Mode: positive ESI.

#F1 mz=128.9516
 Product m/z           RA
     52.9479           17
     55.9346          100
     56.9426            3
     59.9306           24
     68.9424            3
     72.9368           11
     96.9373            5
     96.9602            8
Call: Reads as inorganic or metal-containing ion. Confidence 0.80.

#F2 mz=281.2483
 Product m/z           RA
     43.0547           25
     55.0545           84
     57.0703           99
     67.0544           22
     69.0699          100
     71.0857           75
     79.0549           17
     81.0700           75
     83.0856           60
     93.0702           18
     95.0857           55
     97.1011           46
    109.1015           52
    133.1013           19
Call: Ion formula C18H33O2+; adduct and structure open. Confidence 1.00.
Peaks:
133.1013 C10H13+ loss of C8H20O2
109.1015 C8H13+ loss of C10H20O2
97.1011 C7H13+ loss of C11H20O2
95.0857 C7H11+ loss of C11H22O2
93.0702 C7H9+ loss of C11H24O2
83.0856 C6H11+ loss of C12H22O2
81.0700 C6H9+
79.0549 C6H7+
71.0857 C5H11+
69.0699 C5H9+
67.0544 C5H7+
57.0703 C4H9+
55.0545 C4H7+
43.0547 C3H7+

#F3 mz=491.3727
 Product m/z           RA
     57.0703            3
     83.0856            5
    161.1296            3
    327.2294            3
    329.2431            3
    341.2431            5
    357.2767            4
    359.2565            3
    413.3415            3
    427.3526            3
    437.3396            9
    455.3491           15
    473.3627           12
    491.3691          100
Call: Mass differences fit 2 H2O to 455.3491, 3 H2O to 437.3396. Fragments with one fitting formula: 83.0856 C6H11+, 57.0703 C4H9+. No formula scored well. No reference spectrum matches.

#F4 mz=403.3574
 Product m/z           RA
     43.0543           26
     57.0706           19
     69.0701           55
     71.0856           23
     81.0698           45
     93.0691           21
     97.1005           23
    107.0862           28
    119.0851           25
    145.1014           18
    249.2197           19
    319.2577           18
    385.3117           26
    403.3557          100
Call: Ion formula probably C27H47O2+. Confidence 0.86.
Peaks:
403.3557 precursor
145.1014 C11H13+
119.0851 C9H11+
107.0862 C8H11+
97.1005 C7H13+
93.0691 C7H9+
81.0698 C6H9+
71.0856 C5H11+
69.0701 C5H9+
57.0706 C4H9+
43.0543 C3H7+
Structure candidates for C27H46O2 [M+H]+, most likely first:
28% 4beta-hydroxy-cholesterol (LMST01010014), CC(C)CCCC(C)C1CCC2C3CC=C4C(O)C(O)CCC4(C)C3CCC12C
13% 25-Hydroxycholesterol, CC(CCCC(C)(C)O)C1CCC2C3CC=C4CC(O)CCC4(C)C3CCC12C
12% 20S-Hydroxycholesterol, CC(C)CCCC(C)(O)C1CCC2C3CC=C4CC(O)CCC4(C)C3CCC21C
47% not listed

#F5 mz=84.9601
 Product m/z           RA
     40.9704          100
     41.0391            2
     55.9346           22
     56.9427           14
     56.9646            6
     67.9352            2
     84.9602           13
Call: Reads as inorganic or metal-containing ion. Confidence 0.80.

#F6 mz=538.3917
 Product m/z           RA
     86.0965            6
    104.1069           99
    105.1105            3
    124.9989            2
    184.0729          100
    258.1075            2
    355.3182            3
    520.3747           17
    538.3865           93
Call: Fragments with one fitting formula: 104.1069 C5H14NO+, 86.0965 C5H12N+. No formula scored well. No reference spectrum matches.

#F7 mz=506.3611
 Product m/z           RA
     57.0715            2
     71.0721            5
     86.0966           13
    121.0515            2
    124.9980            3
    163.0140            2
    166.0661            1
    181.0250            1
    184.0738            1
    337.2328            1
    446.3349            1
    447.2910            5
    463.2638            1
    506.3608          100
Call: Fragments with one fitting formula: 86.0966 C5H12N+. No formula scored well. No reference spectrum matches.

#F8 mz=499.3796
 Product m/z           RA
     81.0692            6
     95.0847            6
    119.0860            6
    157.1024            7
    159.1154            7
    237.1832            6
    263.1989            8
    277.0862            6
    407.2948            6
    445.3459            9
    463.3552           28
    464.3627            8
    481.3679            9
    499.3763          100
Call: Ion formula C32H51O4+; adduct and structure open.

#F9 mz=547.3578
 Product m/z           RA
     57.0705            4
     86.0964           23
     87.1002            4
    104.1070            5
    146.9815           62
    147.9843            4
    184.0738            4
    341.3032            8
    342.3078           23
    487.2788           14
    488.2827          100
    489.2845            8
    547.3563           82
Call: Ion formula C26H54NNaO7P+; adduct and structure open. What was isolated is the M+1 isotope of that ion.

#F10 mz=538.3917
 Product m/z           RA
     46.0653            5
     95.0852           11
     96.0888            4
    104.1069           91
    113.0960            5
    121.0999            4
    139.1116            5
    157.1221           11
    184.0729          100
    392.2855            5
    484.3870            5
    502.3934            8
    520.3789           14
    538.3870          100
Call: Mass differences fit H2O to 520.3789. Formula candidates: C34H52NO4+ (score 0.63, explains 75%). If C34H52NO4+: fragment formulas: 520.3789 C34H50NO3+, 157.1221 C9H17O2+, 139.1116 C9H15O+, 113.0960 C7H13O+, 104.1069 C5H14NO+, 95.0852 C7H11+, 46.0653 C2H8N+. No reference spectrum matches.

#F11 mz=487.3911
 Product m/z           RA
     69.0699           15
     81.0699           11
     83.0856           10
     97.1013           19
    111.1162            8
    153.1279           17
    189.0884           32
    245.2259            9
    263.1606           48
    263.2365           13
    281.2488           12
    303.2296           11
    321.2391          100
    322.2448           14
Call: Fragments with one fitting formula: 153.1279 C10H17O+, 111.1162 C8H15+, 97.1013 C7H13+, 83.0856 C6H11+, 81.0699 C6H9+, 69.0699 C5H9+. No formula scored well. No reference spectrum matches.

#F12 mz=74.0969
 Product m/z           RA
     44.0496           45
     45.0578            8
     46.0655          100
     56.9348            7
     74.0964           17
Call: Ion formula C4H12N+; adduct and structure open. A better scan would help confirm this. Confidence 0.98.
Peaks:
74.0964 precursor
46.0655 C2H8N+ loss of C2H4
44.0496 C2H6N+ loss of C2H6

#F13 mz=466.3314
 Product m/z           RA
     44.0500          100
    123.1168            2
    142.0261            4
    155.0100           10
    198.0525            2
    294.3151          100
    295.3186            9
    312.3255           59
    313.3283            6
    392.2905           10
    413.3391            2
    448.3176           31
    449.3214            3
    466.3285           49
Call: Probably LPE O-18:1, C23H48NO6P, as [M+H]+. Confidence 0.84.
Peaks:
466.3285 precursor
448.3176 C23H47NO5P+ loss of H2O
392.2905 C20H43NO4P+ loss of C3H6O2
312.3255 C20H42NO+ loss of C3H7O5P
294.3151 C20H40N+ loss of C3H9O6P
155.0100 C3H8O5P+
44.0500 C2H6N+

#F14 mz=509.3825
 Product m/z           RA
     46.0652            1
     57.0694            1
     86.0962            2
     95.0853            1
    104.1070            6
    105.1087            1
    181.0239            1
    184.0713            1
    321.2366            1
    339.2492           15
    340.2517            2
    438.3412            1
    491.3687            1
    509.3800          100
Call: Fragments with one fitting formula: 104.1070 C5H14NO+, 95.0853 C7H11+, 86.0962 C5H12N+, 46.0652 C2H8N+. No formula scored well. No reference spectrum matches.

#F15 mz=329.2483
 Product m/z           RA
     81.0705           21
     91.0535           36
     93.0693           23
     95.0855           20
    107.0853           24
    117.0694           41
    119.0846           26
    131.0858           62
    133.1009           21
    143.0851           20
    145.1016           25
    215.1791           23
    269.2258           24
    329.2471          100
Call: A weak lead: FA 22:5;O, C22H34O3, [M+H-H2O]+. Confidence 0.51.
Peaks:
329.2471 precursor
269.2258 C20H29+ loss of C2H4O2
215.1791 C16H23+ loss of C6H10O2
145.1016 C11H13+ loss of C11H20O2
143.0851 C11H11+ loss of C11H22O2
133.1009 C10H13+ loss of C12H20O2
131.0858 C10H11+ loss of C12H22O2
119.0846 C9H11+
117.0694 C9H9+
107.0853 C8H11+
95.0855 C7H11+
93.0693 C7H9+
91.0535 C7H7+
81.0705 C6H9+

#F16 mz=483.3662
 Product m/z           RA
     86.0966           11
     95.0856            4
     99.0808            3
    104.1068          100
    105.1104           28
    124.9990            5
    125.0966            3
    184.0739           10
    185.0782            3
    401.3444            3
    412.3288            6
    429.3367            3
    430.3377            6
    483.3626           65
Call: Fragments with one fitting formula: 104.1068 C5H14NO+, 86.0966 C5H12N+. No formula scored well. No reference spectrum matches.

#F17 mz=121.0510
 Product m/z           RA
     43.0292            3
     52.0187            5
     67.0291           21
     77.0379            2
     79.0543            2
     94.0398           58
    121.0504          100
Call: Likely Purine, c1ncc2nc[nH]c2n1 (C5H4N4, [M+H]+). Confidence 0.86.
Peaks:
121.0504 precursor
94.0398 C4H4N3+ loss of HCN
67.0291 C3H3N2+ loss of C2H2N2
52.0187 C3H2N+ loss of C2H3N3
Structure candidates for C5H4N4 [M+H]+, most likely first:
86% Purine, c1ncc2nc[nH]c2n1
14% not listed

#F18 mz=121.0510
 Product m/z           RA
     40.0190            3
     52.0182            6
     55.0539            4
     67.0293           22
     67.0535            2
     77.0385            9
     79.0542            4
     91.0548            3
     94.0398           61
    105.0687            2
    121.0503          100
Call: Tentatively Purine, c1ncc2nc[nH]c2n1 (C5H4N4, [M+H]+). This spectrum alone may not be enough to confirm it. Confidence 0.59.
Peaks:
121.0503 precursor
94.0398 C4H4N3+ loss of HCN
67.0293 C3H3N2+ loss of C2H2N2
52.0182 C3H2N+ loss of C2H3N3
40.0190 C2H2N+ loss of C3H3N3
Structure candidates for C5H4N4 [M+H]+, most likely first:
59% Purine, c1ncc2nc[nH]c2n1
41% not listed

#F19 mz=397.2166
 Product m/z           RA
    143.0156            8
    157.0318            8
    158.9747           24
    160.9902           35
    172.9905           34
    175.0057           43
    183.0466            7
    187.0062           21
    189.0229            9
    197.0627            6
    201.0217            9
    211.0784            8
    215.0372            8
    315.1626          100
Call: Formula candidates: C20H33N2O4S+ (score 0.22, explains 90%). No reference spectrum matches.

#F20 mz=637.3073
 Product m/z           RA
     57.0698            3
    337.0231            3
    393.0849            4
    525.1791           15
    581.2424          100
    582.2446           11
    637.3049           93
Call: Mass differences fit C4H8 to 581.2424. Formula candidates: C29H49O15+ (score 0.81, explains 74%). The first would be C29H48O15 as [M+H]+. If C29H49O15+: fragments: 581.2424 C25H41O15+, 525.1791 C21H33O15+. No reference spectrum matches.

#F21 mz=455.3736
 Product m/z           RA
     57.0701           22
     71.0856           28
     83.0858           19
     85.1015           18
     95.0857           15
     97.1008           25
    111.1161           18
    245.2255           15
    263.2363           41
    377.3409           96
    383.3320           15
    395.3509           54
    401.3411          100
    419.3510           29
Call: Ion C27H51O5+, likely [M+H]+ of C27H50O5; structure open. Confidence 0.71.
Peaks:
419.3510 C27H47O3+ loss of 2 H2O
401.3411 C27H45O2+ loss of 3 H2O
395.3509 C25H47O3+ loss of C2H4O2
383.3320 C27H43O+ loss of H8O4
377.3409 C25H45O2+ loss of C2H6O3
263.2363 C18H31O+ loss of C9H20O4
245.2255 C18H29+
111.1161 C8H15+
97.1008 C7H13+
95.0857 C7H11+
85.1015 C6H13+
83.0858 C6H11+
71.0856 C5H11+
57.0701 C4H9+

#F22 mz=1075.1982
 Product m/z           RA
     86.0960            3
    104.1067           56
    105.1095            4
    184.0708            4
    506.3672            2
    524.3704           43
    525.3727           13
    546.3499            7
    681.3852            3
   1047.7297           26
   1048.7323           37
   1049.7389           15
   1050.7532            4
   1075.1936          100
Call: Fragments with one fitting formula: 104.1067 C5H14NO+, 86.0960 C5H12N+. No formula scored well. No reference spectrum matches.

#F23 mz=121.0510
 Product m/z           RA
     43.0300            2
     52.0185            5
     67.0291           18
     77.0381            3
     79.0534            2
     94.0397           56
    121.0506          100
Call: Likely Purine, c1ncc2nc[nH]c2n1 (C5H4N4, [M+H]+). Confidence 0.86.
Peaks:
121.0506 precursor
94.0397 C4H4N3+ loss of HCN
67.0291 C3H3N2+ loss of C2H2N2
52.0185 C3H2N+ loss of C2H3N3
Structure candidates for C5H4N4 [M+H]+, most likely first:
86% Purine, c1ncc2nc[nH]c2n1
14% not listed

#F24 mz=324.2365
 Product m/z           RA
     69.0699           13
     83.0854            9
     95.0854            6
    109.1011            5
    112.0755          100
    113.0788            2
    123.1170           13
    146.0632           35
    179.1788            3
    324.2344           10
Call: Ion formula probably C19H34NOS+. Confidence 0.51.
Peaks:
324.2344 precursor
146.0632 C6H12NOS+ loss of C13H22
123.1170 C9H15+
112.0755 C6H10NO+
109.1011 C8H13+
95.0854 C7H11+
83.0854 C6H11+
69.0699 C5H9+

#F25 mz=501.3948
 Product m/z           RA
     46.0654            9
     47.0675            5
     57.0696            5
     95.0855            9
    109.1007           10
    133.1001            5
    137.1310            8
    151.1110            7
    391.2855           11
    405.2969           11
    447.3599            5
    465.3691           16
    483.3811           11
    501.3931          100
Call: Ion formula probably C32H53O4+.

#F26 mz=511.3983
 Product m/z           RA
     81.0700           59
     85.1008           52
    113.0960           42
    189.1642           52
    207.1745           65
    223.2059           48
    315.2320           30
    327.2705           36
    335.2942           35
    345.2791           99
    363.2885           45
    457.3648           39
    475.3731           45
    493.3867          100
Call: Ion C30H55O6+, likely [M+H]+ of C30H54O6; structure open. Confidence 0.78.
Peaks:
493.3867 C30H53O5+ loss of H2O
363.2885 C23H39O3+ loss of C7H16O3
335.2942 C22H39O2+ loss of C8H16O4
223.2059 C15H27O+
207.1745 C14H23O+
189.1642 C14H21+
113.0960 C7H13O+
85.1008 C6H13+
81.0700 C6H9+

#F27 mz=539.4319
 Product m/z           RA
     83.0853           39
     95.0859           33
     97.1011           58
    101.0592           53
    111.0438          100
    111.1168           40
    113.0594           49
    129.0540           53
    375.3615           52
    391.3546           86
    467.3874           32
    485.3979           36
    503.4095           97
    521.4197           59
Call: Mass differences fit H2O to 521.4197, 2 H2O to 503.4095, 3 H2O to 485.3979. Fragments with one fitting formula: 113.0594 C6H9O2+, 111.1168 C8H15+, 111.0438 C6H7O2+, 97.1011 C7H13+, 95.0859 C7H11+, 83.0853 C6H11+. No formula scored well. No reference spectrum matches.

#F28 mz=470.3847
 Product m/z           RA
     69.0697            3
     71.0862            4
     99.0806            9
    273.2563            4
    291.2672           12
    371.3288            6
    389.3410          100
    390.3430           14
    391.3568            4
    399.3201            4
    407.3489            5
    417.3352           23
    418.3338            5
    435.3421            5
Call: Ion formula probably C27H52NO5+. Confidence 0.77.
Peaks:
417.3352 C27H45O3+ loss of 2 H2O + NH3
391.3568 C26H47O2+ loss of CH5NO3
389.3410 C26H45O2+ loss of CH7NO3
291.2672 C20H35O+ loss of C7H17NO4
99.0806 C6H11O+

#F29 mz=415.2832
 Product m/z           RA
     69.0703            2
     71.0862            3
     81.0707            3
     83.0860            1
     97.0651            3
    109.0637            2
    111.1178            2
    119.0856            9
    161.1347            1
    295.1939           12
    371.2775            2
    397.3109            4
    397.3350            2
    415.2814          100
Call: Ion formula C24H40NaO4+; adduct and structure open. Another ion of the same compound would help confirm this.

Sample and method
Source: Homo sapiens
Mass spectrometer: 6545 Q-TOF LC/MS
Study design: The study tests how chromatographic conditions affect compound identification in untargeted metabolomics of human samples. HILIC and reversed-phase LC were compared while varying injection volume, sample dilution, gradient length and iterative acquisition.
Dose: 15 uL injection
Data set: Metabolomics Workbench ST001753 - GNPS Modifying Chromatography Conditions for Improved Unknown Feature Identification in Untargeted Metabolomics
